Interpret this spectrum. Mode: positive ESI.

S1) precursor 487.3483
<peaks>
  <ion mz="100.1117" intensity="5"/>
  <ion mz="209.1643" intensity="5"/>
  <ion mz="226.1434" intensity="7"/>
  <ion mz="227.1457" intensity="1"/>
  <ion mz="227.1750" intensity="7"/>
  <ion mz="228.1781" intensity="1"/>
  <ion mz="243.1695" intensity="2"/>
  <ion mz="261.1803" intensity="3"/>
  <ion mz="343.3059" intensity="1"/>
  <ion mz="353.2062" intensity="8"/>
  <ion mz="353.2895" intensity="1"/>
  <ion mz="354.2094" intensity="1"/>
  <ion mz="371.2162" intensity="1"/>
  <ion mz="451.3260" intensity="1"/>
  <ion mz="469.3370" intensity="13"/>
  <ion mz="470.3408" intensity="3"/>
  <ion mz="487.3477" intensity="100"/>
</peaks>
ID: Best ion formula, uncertain: C24H47N4O6+. This ion alone may not settle the call. Observed at 3.2 min.
Fragment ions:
m/z 487.3477 C24H47N4O6+ (precursor)
m/z 469.3370 C24H45N4O5+ loss of H2O
m/z 451.3260 C24H43N4O4+ loss of 2 H2O
m/z 371.2162 C18H31N2O6+
m/z 353.2895 C19H37N4O2+
m/z 343.3059 C18H39N4O2+
m/z 261.1803 C12H25N2O4+
m/z 243.1695 C12H23N2O3+
m/z 227.1750 C12H23N2O2+
m/z 226.1434 C12H20NO3+
m/z 209.1643 C12H21N2O+
m/z 100.1117 C6H14N+

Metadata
Source given for the study: environmental samples
Mass spectrometer: LTQ Orbitrap Elite
Setting: coastal air
Material: aerosol
Site: Imperial Beach
Method: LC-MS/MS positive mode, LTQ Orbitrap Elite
Latitude and longitude as deposited: 32.58 N, 117.13 W
Title: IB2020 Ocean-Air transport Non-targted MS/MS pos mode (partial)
